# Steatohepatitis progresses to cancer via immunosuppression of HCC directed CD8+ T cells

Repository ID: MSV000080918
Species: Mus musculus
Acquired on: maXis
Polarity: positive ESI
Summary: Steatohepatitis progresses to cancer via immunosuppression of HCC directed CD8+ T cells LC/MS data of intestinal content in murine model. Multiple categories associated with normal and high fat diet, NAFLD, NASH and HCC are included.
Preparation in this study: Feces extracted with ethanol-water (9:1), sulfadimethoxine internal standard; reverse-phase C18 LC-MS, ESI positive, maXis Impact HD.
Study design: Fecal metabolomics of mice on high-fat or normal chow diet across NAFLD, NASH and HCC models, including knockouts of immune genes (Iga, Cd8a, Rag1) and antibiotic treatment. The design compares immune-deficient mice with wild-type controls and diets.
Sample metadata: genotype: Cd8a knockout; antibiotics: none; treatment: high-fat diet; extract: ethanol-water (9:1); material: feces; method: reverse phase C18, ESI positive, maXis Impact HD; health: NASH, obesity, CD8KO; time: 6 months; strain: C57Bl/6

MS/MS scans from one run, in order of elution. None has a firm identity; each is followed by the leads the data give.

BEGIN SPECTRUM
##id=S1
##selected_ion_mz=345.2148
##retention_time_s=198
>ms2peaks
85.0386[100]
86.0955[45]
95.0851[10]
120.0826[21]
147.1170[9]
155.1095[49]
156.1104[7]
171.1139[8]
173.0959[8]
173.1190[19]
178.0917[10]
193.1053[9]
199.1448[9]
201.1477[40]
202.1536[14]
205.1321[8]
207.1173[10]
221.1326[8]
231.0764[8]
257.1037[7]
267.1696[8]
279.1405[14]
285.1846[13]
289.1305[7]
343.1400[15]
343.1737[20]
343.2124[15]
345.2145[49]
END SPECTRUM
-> Low-mass fragments fit 86.0955 C5H12N+, 85.0386 C3H5N2O+.

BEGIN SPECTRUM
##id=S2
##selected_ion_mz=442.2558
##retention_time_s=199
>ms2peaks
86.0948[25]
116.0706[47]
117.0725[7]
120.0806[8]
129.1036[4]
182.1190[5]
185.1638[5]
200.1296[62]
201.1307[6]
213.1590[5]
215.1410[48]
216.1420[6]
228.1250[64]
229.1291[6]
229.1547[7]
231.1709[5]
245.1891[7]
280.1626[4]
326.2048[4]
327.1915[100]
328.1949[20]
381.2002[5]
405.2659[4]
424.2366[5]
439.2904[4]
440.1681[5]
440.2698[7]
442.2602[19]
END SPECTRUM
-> [M+H]+ of C21H35N3O7; a weak lead is COC(=O)CCC(=O)NC(CC(C)C)C(=O)NC(C(=O)N1CCCC1C(=O)O)C(C)C or something close to it. Class: Carboxylic acids and derivatives. Estimated probability 0.52.
Peak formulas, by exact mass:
116.0706: C5H10NO2+
120.0806: C8H10N+
129.1036: C6H13N2O+
182.1190: C10H16NO2+
185.1638: C10H21N2O+
200.1296: C10H18NO3+
213.1590: C11H21N2O2+
215.1410: C10H19N2O3+
228.1250: C11H18NO4+
229.1547: C11H21N2O3+
231.1709: C11H23N2O3+
327.1915: C16H27N2O5+
381.2002: C19H29N2O6+ loss of C2H7NO
442.2602: precursor
Candidates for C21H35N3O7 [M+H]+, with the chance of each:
COC(=O)CCC(=O)NC(CC(C)C)C(=O)NC(C(=O)N1CCCC1C(=O)O)C(C)C, p=11%
CC(C)CC(NC(=O)CCCC(=O)O)C(=O)NC(C(=O)N1CCCC1C(=O)O)C(C)C (in silico), p=3%
none of these, p=86%

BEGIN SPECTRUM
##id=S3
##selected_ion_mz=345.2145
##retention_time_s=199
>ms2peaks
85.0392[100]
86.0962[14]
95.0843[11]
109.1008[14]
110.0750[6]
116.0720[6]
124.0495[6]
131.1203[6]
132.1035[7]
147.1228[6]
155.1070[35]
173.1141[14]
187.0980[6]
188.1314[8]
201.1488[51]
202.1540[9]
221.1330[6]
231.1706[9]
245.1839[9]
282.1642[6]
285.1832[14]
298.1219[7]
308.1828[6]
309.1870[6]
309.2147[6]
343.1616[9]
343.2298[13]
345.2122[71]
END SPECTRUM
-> Low-mass fragments fit 132.1035 C6H14NO2+, 116.0720 C5H10NO2+, 86.0962 C5H12N+, 85.0392 C3H5N2O+. Ranked ion formulas (unconfirmed): C15H29N4O5+, score 0.08.

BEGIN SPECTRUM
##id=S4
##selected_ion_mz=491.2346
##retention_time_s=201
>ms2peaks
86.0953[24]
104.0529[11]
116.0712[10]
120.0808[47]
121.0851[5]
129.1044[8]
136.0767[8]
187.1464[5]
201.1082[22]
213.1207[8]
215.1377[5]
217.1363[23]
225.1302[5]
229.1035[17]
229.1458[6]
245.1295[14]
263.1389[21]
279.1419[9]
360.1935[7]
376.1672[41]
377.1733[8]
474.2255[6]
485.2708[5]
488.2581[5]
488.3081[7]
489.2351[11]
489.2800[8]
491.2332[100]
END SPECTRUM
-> C24H35N4O5S+; most likely C24H34N4O5S as [M+H]+. No structure assigned. Class: Polypeptides. Estimated probability 0.90.
Peak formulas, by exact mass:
86.0953: C5H12N+
104.0529: C4H10NS+
116.0712: C5H10NO2+
120.0808: C8H10N+
136.0767: C8H10NO+
213.1207: C5H17N4O5+
215.1377: C10H19N2O3+
217.1363: C10H21N2OS+
225.1302: C13H21OS+
245.1295: C14H17N2O2+
263.1389: C14H19N2O3+
279.1419: C16H23O2S+
491.2332: precursor
Candidates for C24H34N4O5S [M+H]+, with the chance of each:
CSCCC(N)C(=O)N1CCCC1C(=O)NC(Cc1ccccc1)C(=O)N1CCCC1C(=O)O (in silico), p=22%
none of these, p=78%

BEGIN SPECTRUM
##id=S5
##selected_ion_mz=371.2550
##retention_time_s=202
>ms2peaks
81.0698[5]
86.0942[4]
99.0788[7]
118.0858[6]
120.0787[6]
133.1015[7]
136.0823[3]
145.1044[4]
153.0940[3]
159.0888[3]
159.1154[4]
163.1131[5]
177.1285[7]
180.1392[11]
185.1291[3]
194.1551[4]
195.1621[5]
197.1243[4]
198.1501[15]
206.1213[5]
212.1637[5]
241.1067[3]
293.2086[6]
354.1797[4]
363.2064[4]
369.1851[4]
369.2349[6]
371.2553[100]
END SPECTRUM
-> Best ion formula, uncertain: C24H35O3+. This scan alone may not settle the call.

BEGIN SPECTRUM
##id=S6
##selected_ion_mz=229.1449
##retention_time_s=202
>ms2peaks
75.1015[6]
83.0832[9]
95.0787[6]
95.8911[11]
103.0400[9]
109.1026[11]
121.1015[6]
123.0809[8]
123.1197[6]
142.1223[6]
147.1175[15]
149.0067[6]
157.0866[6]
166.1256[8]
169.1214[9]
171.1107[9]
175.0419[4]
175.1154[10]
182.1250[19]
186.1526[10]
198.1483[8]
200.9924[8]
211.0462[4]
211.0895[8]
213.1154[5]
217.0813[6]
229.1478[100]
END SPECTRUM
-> Low-mass fragments fit 121.1015 C9H13+, 109.1026 C8H13+.

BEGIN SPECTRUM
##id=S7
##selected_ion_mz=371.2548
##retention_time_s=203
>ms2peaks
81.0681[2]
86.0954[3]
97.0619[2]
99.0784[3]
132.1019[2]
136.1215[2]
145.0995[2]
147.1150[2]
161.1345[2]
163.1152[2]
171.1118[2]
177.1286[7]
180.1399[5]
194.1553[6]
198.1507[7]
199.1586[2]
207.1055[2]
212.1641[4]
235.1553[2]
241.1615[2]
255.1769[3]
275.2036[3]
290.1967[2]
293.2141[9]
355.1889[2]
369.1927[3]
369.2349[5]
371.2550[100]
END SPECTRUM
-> Low-mass fragments fit 86.0954 C5H12N+. Ranked ion formulas (unconfirmed): C19H35N2O5+, score 0.30.

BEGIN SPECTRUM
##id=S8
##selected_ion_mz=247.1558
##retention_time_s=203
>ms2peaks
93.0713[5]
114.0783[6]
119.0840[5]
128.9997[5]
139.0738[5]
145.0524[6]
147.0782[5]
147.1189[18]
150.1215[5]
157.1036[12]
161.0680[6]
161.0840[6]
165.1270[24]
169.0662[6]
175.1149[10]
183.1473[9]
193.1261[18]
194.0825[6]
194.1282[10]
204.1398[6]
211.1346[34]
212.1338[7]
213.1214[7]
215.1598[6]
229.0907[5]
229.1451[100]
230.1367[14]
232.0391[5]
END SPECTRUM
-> Best ion formula, uncertain: C12H23O5+. Another ion of the same compound would help confirm this. Estimated probability 0.77.
Peak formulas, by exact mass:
93.0713: C7H9+
165.1270: C11H17O+ loss of CH6O4
211.1346: C12H19O3+ loss of 2 H2O
229.1451: C12H21O4+ loss of H2O

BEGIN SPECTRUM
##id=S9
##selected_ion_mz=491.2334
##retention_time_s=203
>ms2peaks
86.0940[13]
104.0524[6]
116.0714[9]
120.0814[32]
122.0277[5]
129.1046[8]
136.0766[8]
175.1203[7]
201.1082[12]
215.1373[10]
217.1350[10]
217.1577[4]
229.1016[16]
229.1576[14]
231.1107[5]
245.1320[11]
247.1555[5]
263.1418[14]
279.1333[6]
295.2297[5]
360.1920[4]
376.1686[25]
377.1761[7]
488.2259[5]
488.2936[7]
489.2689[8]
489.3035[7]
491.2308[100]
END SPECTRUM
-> C24H35N4O5S+; most likely C24H34N4O5S as [M+H]+. No structure assigned. Class: Polypeptides. Estimated probability 0.89.
Peak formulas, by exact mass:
104.0524: C4H10NS+
116.0714: C5H10NO2+
120.0814: C8H10N+
122.0277: C3H8NO2S+
136.0766: C8H10NO+
175.1203: C6H15N4O2+
217.1350: C13H17N2O+
279.1333: C14H19N2O4+
360.1920: C19H26N3O4+
377.1761: C21H29O4S+
491.2308: precursor
Candidates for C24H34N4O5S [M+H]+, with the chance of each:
CSCCC(N)C(=O)N1CCCC1C(=O)NC(Cc1ccccc1)C(=O)N1CCCC1C(=O)O (in silico), p=22%
none of these, p=78%

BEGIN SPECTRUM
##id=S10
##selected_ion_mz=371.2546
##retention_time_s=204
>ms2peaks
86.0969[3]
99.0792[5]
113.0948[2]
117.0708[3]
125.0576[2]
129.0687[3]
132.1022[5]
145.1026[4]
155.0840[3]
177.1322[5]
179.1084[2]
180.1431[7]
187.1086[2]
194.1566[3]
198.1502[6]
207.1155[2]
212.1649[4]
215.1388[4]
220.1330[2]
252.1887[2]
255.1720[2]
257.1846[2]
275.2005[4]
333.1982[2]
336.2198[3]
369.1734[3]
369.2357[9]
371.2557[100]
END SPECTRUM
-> Neutral losses: H2O + NH3 to 336.2198. Low-mass fragments fit 117.0708 C9H9+, 86.0969 C5H12N+.

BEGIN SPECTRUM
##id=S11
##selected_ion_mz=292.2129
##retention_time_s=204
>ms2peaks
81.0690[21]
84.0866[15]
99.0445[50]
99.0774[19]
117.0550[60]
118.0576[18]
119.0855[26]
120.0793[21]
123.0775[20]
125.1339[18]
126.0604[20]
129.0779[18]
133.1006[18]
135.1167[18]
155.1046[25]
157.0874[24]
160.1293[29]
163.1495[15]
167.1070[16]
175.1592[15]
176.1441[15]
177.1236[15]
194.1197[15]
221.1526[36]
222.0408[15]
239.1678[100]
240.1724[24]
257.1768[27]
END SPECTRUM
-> Best ion formula, uncertain: C14H30NO5+.

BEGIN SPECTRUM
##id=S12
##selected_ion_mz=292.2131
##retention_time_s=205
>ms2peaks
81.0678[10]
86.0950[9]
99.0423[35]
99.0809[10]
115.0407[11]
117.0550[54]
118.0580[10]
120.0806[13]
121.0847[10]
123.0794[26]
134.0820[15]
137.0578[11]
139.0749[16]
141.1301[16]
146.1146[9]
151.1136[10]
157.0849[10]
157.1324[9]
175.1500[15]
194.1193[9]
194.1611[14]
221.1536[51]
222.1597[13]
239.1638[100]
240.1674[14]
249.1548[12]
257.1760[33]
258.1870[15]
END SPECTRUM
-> Best ion formula, uncertain: C14H30NO5+. Estimated probability 0.88.
Peak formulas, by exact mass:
99.0809: C6H11O+
115.0407: C5H7O3+
117.0550: C5H9O3+
120.0806: C8H10N+
121.0847: C5H13O3+
123.0794: C8H11O+
134.0820: C5H12NO3+
139.0749: C8H11O2+
151.1136: C10H15O+
157.0849: C8H13O3+
175.1500: C13H19+
194.1193: C11H16NO2+ loss of C3H14O3
221.1536: C14H21O2+ loss of H9NO3
239.1638: C14H23O3+ loss of 2 H2O + NH3
257.1760: C14H25O4+ loss of H2O + NH3

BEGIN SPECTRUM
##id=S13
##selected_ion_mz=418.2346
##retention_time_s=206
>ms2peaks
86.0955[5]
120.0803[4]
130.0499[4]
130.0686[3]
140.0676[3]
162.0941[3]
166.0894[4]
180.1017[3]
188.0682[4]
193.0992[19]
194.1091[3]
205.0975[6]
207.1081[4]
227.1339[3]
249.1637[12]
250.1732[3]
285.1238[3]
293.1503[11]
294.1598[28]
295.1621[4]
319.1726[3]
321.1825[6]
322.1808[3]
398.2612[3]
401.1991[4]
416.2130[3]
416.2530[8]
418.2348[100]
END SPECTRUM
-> Best ion formula, uncertain: C22H32N3O5+. Another ion of the same compound would help confirm this. Estimated probability 0.51.
Peak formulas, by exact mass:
86.0955: C5H12N+
120.0803: C8H10N+
130.0499: C5H8NO3+
180.1017: C10H14NO2+
193.0992: C10H13N2O2+
205.0975: C11H13N2O2+
249.1637: C19H21+
285.1238: C16H17N2O3+
293.1503: C15H21N2O4+
321.1825: C17H25N2O4+ loss of C5H7NO
322.1808: C21H24NO2+ loss of CH8N2O3
418.2348: precursor

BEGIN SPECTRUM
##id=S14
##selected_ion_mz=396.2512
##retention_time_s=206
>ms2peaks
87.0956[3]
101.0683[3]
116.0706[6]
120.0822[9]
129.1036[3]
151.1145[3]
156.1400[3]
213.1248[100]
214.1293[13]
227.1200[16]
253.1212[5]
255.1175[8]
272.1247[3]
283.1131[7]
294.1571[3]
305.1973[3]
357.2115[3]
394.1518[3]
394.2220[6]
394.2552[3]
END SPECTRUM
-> Best ion formula, uncertain: C20H34N3O5+. This scan alone may not settle the call. Estimated probability 0.71.
Peak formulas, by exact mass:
116.0706: C5H10NO2+
120.0822: C8H10N+
213.1248: C10H17N2O3+

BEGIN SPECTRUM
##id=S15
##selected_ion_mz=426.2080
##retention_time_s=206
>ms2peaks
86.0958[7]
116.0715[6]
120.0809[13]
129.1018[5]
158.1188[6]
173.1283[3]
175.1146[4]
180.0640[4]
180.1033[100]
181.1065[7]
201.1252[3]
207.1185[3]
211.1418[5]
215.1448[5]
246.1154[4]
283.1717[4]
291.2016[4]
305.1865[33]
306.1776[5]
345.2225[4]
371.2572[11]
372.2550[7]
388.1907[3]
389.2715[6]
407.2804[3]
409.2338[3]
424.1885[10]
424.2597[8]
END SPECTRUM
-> Low-mass fragments fit 116.0715 C5H10NO2+, 86.0958 C5H12N+.

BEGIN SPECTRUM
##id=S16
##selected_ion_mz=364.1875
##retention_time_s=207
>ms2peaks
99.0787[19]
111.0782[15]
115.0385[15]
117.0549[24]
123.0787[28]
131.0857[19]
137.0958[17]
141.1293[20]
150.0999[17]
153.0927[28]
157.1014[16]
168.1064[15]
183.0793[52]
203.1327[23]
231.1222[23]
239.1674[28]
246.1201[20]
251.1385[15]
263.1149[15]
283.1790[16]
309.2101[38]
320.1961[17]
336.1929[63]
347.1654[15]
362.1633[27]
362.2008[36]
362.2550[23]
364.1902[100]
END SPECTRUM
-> Best ion formula, uncertain: C18H26N3O5+. This scan alone may not settle the call. Estimated probability 0.89.
Peak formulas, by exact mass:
115.0385: C5H7O3+
117.0549: C5H9O3+
131.0857: C10H11+
137.0958: C9H13O+
153.0927: C9H13O2+
157.1014: C12H13+
231.1222: C11H19O5+
251.1385: C13H19N2O3+
320.1961: C17H26N3O3+ loss of CO2
336.1929: C17H26N3O4+ loss of CO
364.1902: precursor

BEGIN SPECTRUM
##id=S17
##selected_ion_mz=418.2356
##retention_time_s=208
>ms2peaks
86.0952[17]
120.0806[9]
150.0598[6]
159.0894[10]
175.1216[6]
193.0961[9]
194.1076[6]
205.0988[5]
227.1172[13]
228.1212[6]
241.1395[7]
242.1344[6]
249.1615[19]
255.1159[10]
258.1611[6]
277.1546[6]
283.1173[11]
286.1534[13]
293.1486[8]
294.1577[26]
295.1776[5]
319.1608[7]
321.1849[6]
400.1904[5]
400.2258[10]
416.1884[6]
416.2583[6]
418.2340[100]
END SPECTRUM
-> Best ion formula, uncertain: C22H32N3O5+. Another ion of the same compound would help confirm this. Estimated probability 0.72.
Peak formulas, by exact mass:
86.0952: C5H12N+
120.0806: C8H10N+
175.1216: C11H15N2+
193.0961: C10H13N2O2+
205.0988: C11H13N2O2+
227.1172: C14H15N2O+
249.1615: C14H21N2O2+
255.1159: C20H15+
258.1611: C15H20N3O+
277.1546: C15H21N2O3+
293.1486: C15H21N2O4+
400.2258: C22H30N3O4+ loss of H2O
418.2340: precursor

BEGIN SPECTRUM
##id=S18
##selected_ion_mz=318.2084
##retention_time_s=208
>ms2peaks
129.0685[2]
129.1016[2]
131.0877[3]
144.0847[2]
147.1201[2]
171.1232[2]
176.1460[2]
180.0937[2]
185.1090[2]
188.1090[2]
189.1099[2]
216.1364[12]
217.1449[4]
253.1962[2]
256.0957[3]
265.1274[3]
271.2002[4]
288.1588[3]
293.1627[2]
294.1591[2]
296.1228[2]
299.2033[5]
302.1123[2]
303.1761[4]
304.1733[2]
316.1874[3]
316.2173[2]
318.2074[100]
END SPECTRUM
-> Best ion formula, uncertain: C19H28NO3+. This scan alone may not settle the call.

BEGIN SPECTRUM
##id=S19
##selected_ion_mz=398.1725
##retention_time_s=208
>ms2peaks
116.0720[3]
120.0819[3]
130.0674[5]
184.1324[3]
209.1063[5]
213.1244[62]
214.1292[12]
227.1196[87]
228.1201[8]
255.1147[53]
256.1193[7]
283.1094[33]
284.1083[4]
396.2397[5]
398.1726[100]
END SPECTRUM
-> C21H24N3O5+; most likely C21H23N3O5 as [M+H]+. No structure assigned. Estimated probability 0.83.
Peak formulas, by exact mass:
209.1063: C14H13N2+
213.1244: C10H17N2O3+
227.1196: C14H15N2O+
255.1147: C15H15N2O2+
283.1094: C16H15N2O3+
284.1083: C20H14NO+
398.1726: precursor
Candidates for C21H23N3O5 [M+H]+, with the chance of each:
O=C(Cc1c[nH]c2ccccc12)C(=O)N1CCCC1C(=O)N1CCCC1C(=O)O (in silico), p=21%
none of these, p=79%
